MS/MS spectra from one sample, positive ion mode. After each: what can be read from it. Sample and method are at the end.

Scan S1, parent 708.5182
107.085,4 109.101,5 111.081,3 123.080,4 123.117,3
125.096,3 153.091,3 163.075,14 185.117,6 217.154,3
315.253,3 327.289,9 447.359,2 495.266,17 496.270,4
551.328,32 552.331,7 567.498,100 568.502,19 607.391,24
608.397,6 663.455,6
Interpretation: Tentative composition C37H75NO9P+. Class: Glycerophospholipids. This scan alone may not settle the call. (p = 0.89). Elutes at 8.5 min.
Annotated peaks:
109.101: C8H13+
123.080: C8H11O+
163.075: C10H11O2+
185.117: C10H17O3+
327.289: C20H39O3+
567.498: C35H67O5+

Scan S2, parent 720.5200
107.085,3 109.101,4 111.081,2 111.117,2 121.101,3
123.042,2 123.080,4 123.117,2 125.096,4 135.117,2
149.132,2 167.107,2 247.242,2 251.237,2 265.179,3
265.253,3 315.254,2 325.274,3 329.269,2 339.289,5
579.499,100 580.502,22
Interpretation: Tentative composition C38H75NO9P+. (p = 0.58). Elutes at 8.3 min.
Annotated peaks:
109.101: C8H13+
339.289: C21H39O3+
579.499: C36H67O5+

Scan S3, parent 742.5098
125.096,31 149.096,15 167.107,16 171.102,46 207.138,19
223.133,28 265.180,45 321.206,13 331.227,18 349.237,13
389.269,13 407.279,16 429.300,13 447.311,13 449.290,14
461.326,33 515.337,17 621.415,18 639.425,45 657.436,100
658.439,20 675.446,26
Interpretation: [M+NH4]+ of C40H68O11; best candidate, uncertain: Nigericin, COC1CC(CC2CCC(C)C(C(C)C(=O)O)O2)OC2(OC(C)(C3CCC(C)(C4OC(C5OC(O)(CO)C(C)CC5C)CC4C)O3)CC2C)C1C. (p = 0.53). Elutes at 8.7 min.
Candidates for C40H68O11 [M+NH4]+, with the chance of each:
Nigericin, COC1CC(CC2CCC(C)C(C(C)C(=O)O)O2)OC2(OC(C)(C3CCC(C)(C4OC(C5OC(O)(CO)C(C)CC5C)CC4C)O3)CC2C)C1C, p=53%
Abierixin, COC1CC(CC(O)CCC(C)C=C(C)C(=O)O)OC2(OC(C)(C3CCC(C)(C4OC(C5OC(O)(CO)C(C)CC5C)CC4C)O3)CC2C)C1C, p=14%
other, p=33%
Annotated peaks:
125.096: C8H13O+
149.096: C10H13O+
167.107: C10H15O2+
171.102: C9H15O3+
207.138: C13H19O2+
223.133: C13H19O3+
265.180: C16H25O3+
321.206: C19H29O4+
331.227: C21H31O3+
349.237: C21H33O4+
389.269: C24H37O4+
407.279: C24H39O5+
447.311: C27H43O5+
449.290: C26H41O6+
461.326: C28H45O5+
639.425: C39H59O7+
657.436: C39H61O8+ (CH11NO3 lost)
675.446: C39H63O9+ (CH9NO2 lost)

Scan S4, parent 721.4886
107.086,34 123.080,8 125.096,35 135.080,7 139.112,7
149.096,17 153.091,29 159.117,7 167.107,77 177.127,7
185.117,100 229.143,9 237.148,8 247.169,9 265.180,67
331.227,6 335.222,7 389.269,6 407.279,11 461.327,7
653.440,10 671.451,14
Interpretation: Likely formula C41H68O10 ([M+H]+, ion C41H69O10+). (p = 0.80). Elutes at 8.8 min.
Candidates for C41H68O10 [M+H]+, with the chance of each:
COC(=O)C(C)C1OC(CC2CC(OC)C(C)C3(O2)OC(C)(C2CCC(C)(C4OC(C5OC(C=O)C(C)CC5C)CC4C)O2)CC3C)CCC1C (in silico), p=10%
other, p=90%
Annotated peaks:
107.086: C8H11+
123.080: C8H11O+
125.096: C8H13O+
135.080: C9H11O+
139.112: C9H15O+
149.096: C10H13O+
153.091: C9H13O2+
159.117: C12H15+
167.107: C10H15O2+
177.127: C12H17O+
185.117: C10H17O3+
229.143: C12H21O4+
237.148: C14H21O3+
247.169: C16H23O2+
265.180: C16H25O3+
331.227: C21H31O3+
335.222: C20H31O4+
389.269: C24H37O4+
407.279: C24H39O5+
461.327: C28H45O5+
653.440: C40H61O7+ (CH8O3 lost)
671.451: C40H63O8+ (CH6O2 lost)

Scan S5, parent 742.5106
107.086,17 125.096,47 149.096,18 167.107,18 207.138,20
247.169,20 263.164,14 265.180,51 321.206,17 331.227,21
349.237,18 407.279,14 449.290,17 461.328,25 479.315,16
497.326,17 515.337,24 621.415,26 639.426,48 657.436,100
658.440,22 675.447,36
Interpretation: [M+NH4]+ of C40H68O11; best candidate, uncertain: Nigericin, COC1CC(CC2CCC(C)C(C(C)C(=O)O)O2)OC2(OC(C)(C3CCC(C)(C4OC(C5OC(O)(CO)C(C)CC5C)CC4C)O3)CC2C)C1C. (p = 0.53). Elutes at 8.2 min.
Candidates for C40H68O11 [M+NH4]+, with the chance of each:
Nigericin, COC1CC(CC2CCC(C)C(C(C)C(=O)O)O2)OC2(OC(C)(C3CCC(C)(C4OC(C5OC(O)(CO)C(C)CC5C)CC4C)O3)CC2C)C1C, p=53%
Abierixin, COC1CC(CC(O)CCC(C)C=C(C)C(=O)O)OC2(OC(C)(C3CCC(C)(C4OC(C5OC(O)(CO)C(C)CC5C)CC4C)O3)CC2C)C1C, p=14%
other, p=33%
Annotated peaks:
107.086: C8H11+
125.096: C8H13O+
149.096: C10H13O+
167.107: C10H15O2+
207.138: C13H19O2+
247.169: C16H23O2+
263.164: C16H23O3+
265.180: C16H25O3+
321.206: C19H29O4+
331.227: C21H31O3+
349.237: C21H33O4+
407.279: C24H39O5+
449.290: C26H41O6+
461.328: C28H45O5+
639.426: C39H59O7+
657.436: C39H61O8+ (CH11NO3 lost)
675.447: C39H63O9+ (CH9NO2 lost)

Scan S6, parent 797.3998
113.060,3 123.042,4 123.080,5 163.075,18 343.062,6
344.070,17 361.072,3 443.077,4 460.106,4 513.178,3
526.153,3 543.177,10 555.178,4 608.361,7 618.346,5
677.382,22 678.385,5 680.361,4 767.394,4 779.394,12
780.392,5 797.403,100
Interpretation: By mass alone: 123.080 C8H11O+, 113.060 C6H9O2+. Elutes at 8.4 min.

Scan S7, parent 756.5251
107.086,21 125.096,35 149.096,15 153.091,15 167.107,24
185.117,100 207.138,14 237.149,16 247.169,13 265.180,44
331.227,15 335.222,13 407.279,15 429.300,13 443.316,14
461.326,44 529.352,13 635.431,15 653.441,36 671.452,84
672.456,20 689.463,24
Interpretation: [M+NH4]+ of C41H70O11; a weak lead is COCC1(O)OC(C2CC(C)C(C3(C)CCC(C4(C)CC(C)C5(OC(CC6CCC(C)C(C(C)C(=O)O)O6)CC(OC)C5C)O4)O3)O2)C(C)CC1C or something close to it. (p = 0.52). Elutes at 8.6 min.
Candidates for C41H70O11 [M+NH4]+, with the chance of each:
COC(=O)C(C)C1OC(CC2CC(OC)C(C)C3(O2)OC(C)(C2CCC(C)(C4OC(C5OC(O)(CO)C(C)CC5C)CC4C)O2)CC3C)CCC1C (in silico), p=6%
COC1CC(CC2CCC(C)C(C(C)C(=O)O)O2)OC2(OC(C)(C3CCC(C)(C4OC(C5OC(CO)(OC)C(C)CC5C)CC4C)O3)CC2C)C1C, p=5%
COCC1(O)OC(C2CC(C)C(C3(C)CCC(C4(C)CC(C)C5(OC(CC6CCC(C)C(C(C)C(=O)O)O6)CC(OC)C5C)O4)O3)O2)C(C)CC1C, p=4%
other, p=85%
Annotated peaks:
107.086: C8H11+
125.096: C8H13O+
149.096: C10H13O+
153.091: C9H13O2+
167.107: C10H15O2+
185.117: C10H17O3+
207.138: C13H19O2+
237.149: C14H21O3+
247.169: C16H23O2+
265.180: C16H25O3+
331.227: C21H31O3+
335.222: C20H31O4+
407.279: C24H39O5+
461.326: C28H45O5+
653.441: C40H61O7+
671.452: C40H63O8+ (CH11NO3 lost)
689.463: C40H65O9+ (CH9NO2 lost)

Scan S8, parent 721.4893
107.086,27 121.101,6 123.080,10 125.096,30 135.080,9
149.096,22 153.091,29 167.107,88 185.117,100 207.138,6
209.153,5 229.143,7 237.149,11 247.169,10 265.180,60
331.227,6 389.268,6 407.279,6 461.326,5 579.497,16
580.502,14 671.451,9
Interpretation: Likely formula C41H68O10 ([M+H]+, ion C41H69O10+). (p = 0.80). Elutes at 8.7 min.
Candidates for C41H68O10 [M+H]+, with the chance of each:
COC(=O)C(C)C1OC(CC2CC(OC)C(C)C3(O2)OC(C)(C2CCC(C)(C4OC(C5OC(C=O)C(C)CC5C)CC4C)O2)CC3C)CCC1C (in silico), p=10%
other, p=90%
Annotated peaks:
107.086: C8H11+
121.101: C9H13+
123.080: C8H11O+
125.096: C8H13O+
135.080: C9H11O+
149.096: C10H13O+
153.091: C9H13O2+
167.107: C10H15O2+
185.117: C10H17O3+
207.138: C13H19O2+
209.153: C13H21O2+
229.143: C12H21O4+
237.149: C14H21O3+
247.169: C16H23O2+
265.180: C16H25O3+
331.227: C21H31O3+
389.268: C24H37O4+
407.279: C24H39O5+
461.326: C28H45O5+
671.451: C40H63O8+ (CH6O2 lost)

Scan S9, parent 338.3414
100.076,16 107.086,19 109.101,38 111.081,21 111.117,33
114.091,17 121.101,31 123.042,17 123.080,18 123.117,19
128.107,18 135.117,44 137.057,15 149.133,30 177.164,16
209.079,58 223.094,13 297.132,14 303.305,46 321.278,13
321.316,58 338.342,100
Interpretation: Tentatively the lipid FA 22:1 amide (C22H43NO, [M+H]+). (p = 0.58). Elutes at 8.4 min.
Annotated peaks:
100.076: C5H10NO+
107.086: C8H11+
109.101: C8H13+
111.081: C7H11O+
111.117: C8H15+
114.091: C6H12NO+
121.101: C9H13+
123.080: C8H11O+
123.117: C9H15+
128.107: C7H14NO+
135.117: C10H15+
149.133: C11H17+
177.164: C13H21+
303.305: C22H39+ (H2O + NH3 lost)
321.316: C22H41O+ (NH3 lost)
338.342: C22H44NO+ precursor

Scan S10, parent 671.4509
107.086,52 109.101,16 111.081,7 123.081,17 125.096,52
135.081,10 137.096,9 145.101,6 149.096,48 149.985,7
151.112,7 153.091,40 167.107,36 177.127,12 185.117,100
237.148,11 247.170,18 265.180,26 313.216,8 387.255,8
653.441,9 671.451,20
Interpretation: Tentative composition C40H63O8+. This ion alone may not settle the call. (p = 0.75). Elutes at 8.8 min.
Annotated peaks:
107.086: C8H11+
109.101: C8H13+
111.081: C7H11O+
123.081: C8H11O+
125.096: C8H13O+
135.081: C9H11O+
137.096: C9H13O+
145.101: C11H13+
149.096: C10H13O+
151.112: C10H15O+
153.091: C9H13O2+
167.107: C10H15O2+
177.127: C12H17O+
185.117: C10H17O3+
237.148: C14H21O3+
247.170: C16H23O2+
265.180: C16H25O3+
313.216: C21H29O2+
653.441: C40H61O7+ (H2O lost)
671.451: C40H63O8+ precursor

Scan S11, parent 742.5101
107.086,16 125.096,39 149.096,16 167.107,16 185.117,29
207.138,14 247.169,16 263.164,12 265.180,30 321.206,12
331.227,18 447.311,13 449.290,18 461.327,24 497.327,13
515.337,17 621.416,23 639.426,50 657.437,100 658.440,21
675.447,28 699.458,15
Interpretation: [M+NH4]+ of C40H68O11; best candidate, uncertain: Nigericin, COC1CC(CC2CCC(C)C(C(C)C(=O)O)O2)OC2(OC(C)(C3CCC(C)(C4OC(C5OC(O)(CO)C(C)CC5C)CC4C)O3)CC2C)C1C. (p = 0.52). Elutes at 8.4 min.
Candidates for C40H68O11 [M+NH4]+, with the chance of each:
Nigericin, COC1CC(CC2CCC(C)C(C(C)C(=O)O)O2)OC2(OC(C)(C3CCC(C)(C4OC(C5OC(O)(CO)C(C)CC5C)CC4C)O3)CC2C)C1C, p=52%
Abierixin, COC1CC(CC(O)CCC(C)C=C(C)C(=O)O)OC2(OC(C)(C3CCC(C)(C4OC(C5OC(O)(CO)C(C)CC5C)CC4C)O3)CC2C)C1C, p=14%
other, p=34%
Annotated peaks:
107.086: C8H11+
125.096: C8H13O+
149.096: C10H13O+
167.107: C10H15O2+
185.117: C10H17O3+
207.138: C13H19O2+
247.169: C16H23O2+
263.164: C16H23O3+
265.180: C16H25O3+
321.206: C19H29O4+
331.227: C21H31O3+
447.311: C27H43O5+
449.290: C26H41O6+
461.327: C28H45O5+
639.426: C39H59O7+
657.437: C39H61O8+ (CH11NO3 lost)
675.447: C39H63O9+ (CH9NO2 lost)
699.458: C37H65NO11+•

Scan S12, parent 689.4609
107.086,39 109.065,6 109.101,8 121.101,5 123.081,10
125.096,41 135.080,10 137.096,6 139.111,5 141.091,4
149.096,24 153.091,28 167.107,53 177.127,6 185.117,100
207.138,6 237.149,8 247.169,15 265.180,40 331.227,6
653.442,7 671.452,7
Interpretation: Likely formula C40H64O9 ([M+H]+, ion C40H65O9+). (p = 0.74). Elutes at 8.7 min.
Annotated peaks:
107.086: C8H11+
109.065: C7H9O+
109.101: C8H13+
121.101: C9H13+
123.081: C8H11O+
125.096: C8H13O+
135.080: C9H11O+
137.096: C9H13O+
139.111: C9H15O+
141.091: C8H13O2+
149.096: C10H13O+
153.091: C9H13O2+
167.107: C10H15O2+
177.127: C12H17O+
185.117: C10H17O3+
207.138: C13H19O2+
237.149: C14H21O3+
247.169: C16H23O2+
265.180: C16H25O3+
331.227: C21H31O3+
653.442: C40H61O7+ (2 H2O lost)
671.452: C40H63O8+ (H2O lost)

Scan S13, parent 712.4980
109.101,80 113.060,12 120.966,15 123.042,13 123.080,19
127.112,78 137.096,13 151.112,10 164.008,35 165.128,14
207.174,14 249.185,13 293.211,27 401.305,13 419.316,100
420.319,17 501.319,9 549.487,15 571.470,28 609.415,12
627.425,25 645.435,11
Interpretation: Likely formula C39H66O10 ([M+NH4]+, ion C39H70NO10+). This scan alone may not settle the call. (p = 0.84). Elutes at 8.3 min.
Annotated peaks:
109.101: C8H13+
113.060: C6H9O2+
123.080: C8H11O+
127.112: C8H15O+
137.096: C9H13O+
151.112: C10H15O+
165.128: C11H17O+
207.174: C14H23O+
249.185: C16H25O2+
293.211: C18H29O3+
401.305: C26H41O3+
419.316: C26H43O4+
549.487: C35H65O4+
571.470: C37H63O4+
609.415: C38H57O6+
627.425: C38H59O7+ (CH11NO3 lost)
645.435: C38H61O8+ (CH9NO2 lost)

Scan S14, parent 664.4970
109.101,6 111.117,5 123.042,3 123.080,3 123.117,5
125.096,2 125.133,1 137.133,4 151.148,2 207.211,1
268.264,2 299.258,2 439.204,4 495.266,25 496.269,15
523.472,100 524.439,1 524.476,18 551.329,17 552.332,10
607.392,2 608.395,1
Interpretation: By mass alone: 123.117 C9H15+, 109.101 C8H13+. Elutes at 8.4 min.

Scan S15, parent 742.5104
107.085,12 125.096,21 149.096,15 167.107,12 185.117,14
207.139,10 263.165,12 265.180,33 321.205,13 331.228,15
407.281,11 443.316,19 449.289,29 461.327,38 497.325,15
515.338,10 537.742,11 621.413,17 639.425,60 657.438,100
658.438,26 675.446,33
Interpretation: [M+NH4]+ of C40H68O11; best candidate, uncertain: Nigericin, COC1CC(CC2CCC(C)C(C(C)C(=O)O)O2)OC2(OC(C)(C3CCC(C)(C4OC(C5OC(O)(CO)C(C)CC5C)CC4C)O3)CC2C)C1C. (p = 0.52). Elutes at 8.8 min.
Candidates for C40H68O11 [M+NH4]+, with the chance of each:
Nigericin, COC1CC(CC2CCC(C)C(C(C)C(=O)O)O2)OC2(OC(C)(C3CCC(C)(C4OC(C5OC(O)(CO)C(C)CC5C)CC4C)O3)CC2C)C1C, p=52%
Abierixin, COC1CC(CC(O)CCC(C)C=C(C)C(=O)O)OC2(OC(C)(C3CCC(C)(C4OC(C5OC(O)(CO)C(C)CC5C)CC4C)O3)CC2C)C1C, p=14%
other, p=34%
Annotated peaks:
107.085: C8H11+
125.096: C8H13O+
149.096: C10H13O+
167.107: C10H15O2+
185.117: C10H17O3+
207.139: C13H19O2+
263.165: C16H23O3+
265.180: C16H25O3+
321.205: C19H29O4+
331.228: C21H31O3+
407.281: C27H37NO2+•
449.289: C26H41O6+
461.327: C28H45O5+
639.425: C39H59O7+
657.438: C39H61O8+ (CH11NO3 lost)
675.446: C39H63O9+ (CH9NO2 lost)

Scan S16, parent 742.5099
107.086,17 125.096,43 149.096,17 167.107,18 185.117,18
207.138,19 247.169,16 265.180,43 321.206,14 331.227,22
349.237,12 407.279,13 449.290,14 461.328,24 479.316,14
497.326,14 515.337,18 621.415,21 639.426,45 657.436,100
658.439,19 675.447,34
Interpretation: [M+NH4]+ of C40H68O11; best candidate, uncertain: Nigericin, COC1CC(CC2CCC(C)C(C(C)C(=O)O)O2)OC2(OC(C)(C3CCC(C)(C4OC(C5OC(O)(CO)C(C)CC5C)CC4C)O3)CC2C)C1C. (p = 0.52). Elutes at 8.3 min.
Candidates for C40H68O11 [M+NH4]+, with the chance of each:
Nigericin, COC1CC(CC2CCC(C)C(C(C)C(=O)O)O2)OC2(OC(C)(C3CCC(C)(C4OC(C5OC(O)(CO)C(C)CC5C)CC4C)O3)CC2C)C1C, p=52%
Abierixin, COC1CC(CC(O)CCC(C)C=C(C)C(=O)O)OC2(OC(C)(C3CCC(C)(C4OC(C5OC(O)(CO)C(C)CC5C)CC4C)O3)CC2C)C1C, p=14%
other, p=34%
Annotated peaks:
107.086: C8H11+
125.096: C8H13O+
149.096: C10H13O+
167.107: C10H15O2+
185.117: C10H17O3+
207.138: C13H19O2+
247.169: C16H23O2+
265.180: C16H25O3+
321.206: C19H29O4+
331.227: C21H31O3+
349.237: C21H33O4+
407.279: C24H39O5+
449.290: C26H41O6+
461.328: C28H45O5+
639.426: C39H59O7+
657.436: C39H61O8+ (CH11NO3 lost)
675.447: C39H63O9+ (CH9NO2 lost)

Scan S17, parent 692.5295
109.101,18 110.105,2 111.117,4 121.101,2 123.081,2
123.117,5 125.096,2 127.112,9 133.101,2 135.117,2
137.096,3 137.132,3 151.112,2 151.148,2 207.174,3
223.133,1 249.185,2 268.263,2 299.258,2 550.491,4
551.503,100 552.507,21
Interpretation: By mass alone: 127.112 C8H15O+, 109.101 C8H13+. Elutes at 8.5 min.

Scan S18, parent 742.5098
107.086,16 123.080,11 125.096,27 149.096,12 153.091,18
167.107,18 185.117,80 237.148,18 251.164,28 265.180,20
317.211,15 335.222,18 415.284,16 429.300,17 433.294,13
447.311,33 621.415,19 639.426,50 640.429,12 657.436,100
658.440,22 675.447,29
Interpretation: [M+NH4]+ of C40H68O11; probably Nigericin, COC1CC(CC2CCC(C)C(C(C)C(=O)O)O2)OC2(OC(C)(C3CCC(C)(C4OC(C5OC(O)(CO)C(C)CC5C)CC4C)O3)CC2C)C1C or a near isomer. (p = 0.87). Elutes at 8.5 min.
Candidates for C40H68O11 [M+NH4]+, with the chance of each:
Nigericin, COC1CC(CC2CCC(C)C(C(C)C(=O)O)O2)OC2(OC(C)(C3CCC(C)(C4OC(C5OC(O)(CO)C(C)CC5C)CC4C)O3)CC2C)C1C, p=25%
Abierixin, COC1CC(CC(O)CCC(C)C=C(C)C(=O)O)OC2(OC(C)(C3CCC(C)(C4OC(C5OC(O)(CO)C(C)CC5C)CC4C)O3)CC2C)C1C, p=10%
COC(=O)C(C)C1OC(CC2CC(O)C(C)C3(O2)OC(C)(C2CCC(C)(C4OC(C5OC(O)(CO)C(C)CC5C)CC4C)O2)CC3C)CCC1C (in silico), p=4%
other, p=61%
Annotated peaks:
107.086: C8H11+
123.080: C8H11O+
125.096: C8H13O+
149.096: C10H13O+
153.091: C9H13O2+
167.107: C10H15O2+
185.117: C10H17O3+
237.148: C14H21O3+
251.164: C15H23O3+
265.180: C16H25O3+
317.211: C20H29O3+
335.222: C20H31O4+
433.294: C26H41O5+
447.311: C27H43O5+
639.426: C39H59O7+
657.436: C39H61O8+ (CH11NO3 lost)
675.447: C39H63O9+ (CH9NO2 lost)

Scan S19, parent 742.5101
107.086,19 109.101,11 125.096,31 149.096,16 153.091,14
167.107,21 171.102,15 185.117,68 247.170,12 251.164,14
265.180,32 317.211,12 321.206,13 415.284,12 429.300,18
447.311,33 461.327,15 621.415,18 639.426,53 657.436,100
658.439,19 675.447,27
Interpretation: [M+NH4]+ of C40H68O11; best candidate, uncertain: Nigericin, COC1CC(CC2CCC(C)C(C(C)C(=O)O)O2)OC2(OC(C)(C3CCC(C)(C4OC(C5OC(O)(CO)C(C)CC5C)CC4C)O3)CC2C)C1C. (p = 0.51). Elutes at 8.5 min.
Candidates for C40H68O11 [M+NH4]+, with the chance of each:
Nigericin, COC1CC(CC2CCC(C)C(C(C)C(=O)O)O2)OC2(OC(C)(C3CCC(C)(C4OC(C5OC(O)(CO)C(C)CC5C)CC4C)O3)CC2C)C1C, p=51%
Abierixin, COC1CC(CC(O)CCC(C)C=C(C)C(=O)O)OC2(OC(C)(C3CCC(C)(C4OC(C5OC(O)(CO)C(C)CC5C)CC4C)O3)CC2C)C1C, p=14%
other, p=35%
Annotated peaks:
107.086: C8H11+
109.101: C8H13+
125.096: C8H13O+
149.096: C10H13O+
153.091: C9H13O2+
167.107: C10H15O2+
171.102: C9H15O3+
185.117: C10H17O3+
247.170: C16H23O2+
251.164: C15H23O3+
265.180: C16H25O3+
317.211: C20H29O3+
321.206: C19H29O4+
447.311: C27H43O5+
461.327: C28H45O5+
639.426: C39H59O7+
657.436: C39H61O8+ (CH11NO3 lost)
675.447: C39H63O9+ (CH9NO2 lost)

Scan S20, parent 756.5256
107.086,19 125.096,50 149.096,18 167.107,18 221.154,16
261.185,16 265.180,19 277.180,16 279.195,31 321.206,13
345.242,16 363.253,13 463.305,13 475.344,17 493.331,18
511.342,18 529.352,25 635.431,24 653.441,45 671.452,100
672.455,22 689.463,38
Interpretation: [M+NH4]+ of C41H70O11; a weak lead is COC1CC(CCC2CCC(C)C(C(C)C(=O)O)O2)OC2(OC(C)(C3CCC(C)(C4OC(C5OC(O)(CO)C(C)CC5C)CC4C)O3)CC2C)C1C or something close to it. (p = 0.51). Elutes at 8.3 min.
Annotated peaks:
107.086: C8H11+
125.096: C8H13O+
149.096: C10H13O+
167.107: C10H15O2+
221.154: C14H21O2+
261.185: C17H25O2+
265.180: C16H25O3+
277.180: C17H25O3+
279.195: C17H27O3+
321.206: C19H29O4+
345.242: C22H33O3+
363.253: C22H35O4+
463.305: C27H43O6+
653.441: C40H61O7+
671.452: C40H63O8+ (CH11NO3 lost)
689.463: C40H65O9+ (CH9NO2 lost)

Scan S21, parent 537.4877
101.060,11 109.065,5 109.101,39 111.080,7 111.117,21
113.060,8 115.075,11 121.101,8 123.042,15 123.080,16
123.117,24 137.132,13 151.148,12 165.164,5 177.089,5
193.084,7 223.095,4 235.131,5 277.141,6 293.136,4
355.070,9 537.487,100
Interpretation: By mass alone: 165.164 C12H21+, 151.148 C11H19+, 137.132 C10H17+, 123.117 C9H15+, 123.080 C8H11O+, 121.101 C9H13+, 115.075 C6H11O2+, 113.060 C6H9O2+, 111.117 C8H15+, 111.080 C7H11O+, 109.101 C8H13+, 109.065 C7H9O+, 101.060 C5H9O2+. Elutes at 8.4 min.

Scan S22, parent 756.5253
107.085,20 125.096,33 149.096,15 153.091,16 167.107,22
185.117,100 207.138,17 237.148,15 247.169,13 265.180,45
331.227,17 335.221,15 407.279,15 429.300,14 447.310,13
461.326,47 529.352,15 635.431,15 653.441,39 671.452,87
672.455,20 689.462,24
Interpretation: [M+NH4]+ of C41H70O11; a weak lead is COCC1(O)OC(C2CC(C)C(C3(C)CCC(C4(C)CC(C)C5(OC(CC6CCC(C)C(C(C)C(=O)O)O6)CC(OC)C5C)O4)O3)O2)C(C)CC1C or something close to it. (p = 0.52). Elutes at 8.7 min.
Candidates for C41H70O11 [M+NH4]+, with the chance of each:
COC(=O)C(C)C1OC(CC2CC(OC)C(C)C3(O2)OC(C)(C2CCC(C)(C4OC(C5OC(O)(CO)C(C)CC5C)CC4C)O2)CC3C)CCC1C (in silico), p=6%
COC1CC(CC2CCC(C)C(C(C)C(=O)O)O2)OC2(OC(C)(C3CCC(C)(C4OC(C5OC(CO)(OC)C(C)CC5C)CC4C)O3)CC2C)C1C, p=5%
COCC1(O)OC(C2CC(C)C(C3(C)CCC(C4(C)CC(C)C5(OC(CC6CCC(C)C(C(C)C(=O)O)O6)CC(OC)C5C)O4)O3)O2)C(C)CC1C, p=4%
other, p=85%
Annotated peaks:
107.085: C8H11+
125.096: C8H13O+
149.096: C10H13O+
153.091: C9H13O2+
167.107: C10H15O2+
185.117: C10H17O3+
207.138: C13H19O2+
237.148: C14H21O3+
247.169: C16H23O2+
265.180: C16H25O3+
331.227: C21H31O3+
335.221: C20H31O4+
407.279: C24H39O5+
447.310: C27H43O5+
461.326: C28H45O5+
653.441: C40H61O7+
671.452: C40H63O8+ (CH11NO3 lost)
689.462: C40H65O9+ (CH9NO2 lost)

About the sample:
Acquired on: Q Exactive
Study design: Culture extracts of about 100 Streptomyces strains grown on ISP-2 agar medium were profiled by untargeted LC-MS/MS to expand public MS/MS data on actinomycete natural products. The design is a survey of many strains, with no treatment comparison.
This injection: method: C18 reversed phase, positive mode DDA, Q Exactive; run type: pooled QC
Dataset: 100 actinobacteria strains in ISP-2 media
